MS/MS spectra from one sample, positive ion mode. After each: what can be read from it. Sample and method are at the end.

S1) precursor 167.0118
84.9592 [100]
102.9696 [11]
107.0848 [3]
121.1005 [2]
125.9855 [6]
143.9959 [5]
Reads as inorganic or metal-containing ion. (p = 0.80). Eluted at 7.3 min.

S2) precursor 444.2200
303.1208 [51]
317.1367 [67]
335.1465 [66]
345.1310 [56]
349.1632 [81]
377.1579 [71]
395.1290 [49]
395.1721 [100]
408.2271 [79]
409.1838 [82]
Ion C21H34NO9+, likely [M+NH4]+ of C21H30O9; structure open. (p = 0.93). Eluted at 7.3 min.
Peak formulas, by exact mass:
- 317.1367 = C18H21O5+
- 335.1465 = C18H23O6+
- 345.1310 = C19H21O6+ loss of C2H13NO3
- 349.1632 = C19H25O6+ loss of C2H9NO3
- 377.1579 = C20H25O7+ loss of CH9NO2
- 409.1838 = C21H29O8+ loss of H2O + NH3

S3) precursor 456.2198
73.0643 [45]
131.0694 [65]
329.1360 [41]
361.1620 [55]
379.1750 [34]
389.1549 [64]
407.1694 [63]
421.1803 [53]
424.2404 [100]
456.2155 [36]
Ion C22H34NO9+, likely [M+NH4]+ of C22H30O9; structure open. (p = 0.98). Eluted at 7.3 min.
Peak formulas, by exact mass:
- 73.0643 = C4H9O+
- 131.0694 = C6H11O3+
- 329.1360 = C19H21O5+
- 361.1620 = C20H25O6+ loss of C2H9NO3
- 456.2155 = precursor

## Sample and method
Source given for the study: environmental samples
Study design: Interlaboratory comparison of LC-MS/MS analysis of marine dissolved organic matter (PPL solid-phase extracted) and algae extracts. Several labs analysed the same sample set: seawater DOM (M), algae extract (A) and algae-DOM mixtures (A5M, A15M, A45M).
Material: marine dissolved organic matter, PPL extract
Extract: PPL solid-phase extraction
Method: laboratory 30
Dataset: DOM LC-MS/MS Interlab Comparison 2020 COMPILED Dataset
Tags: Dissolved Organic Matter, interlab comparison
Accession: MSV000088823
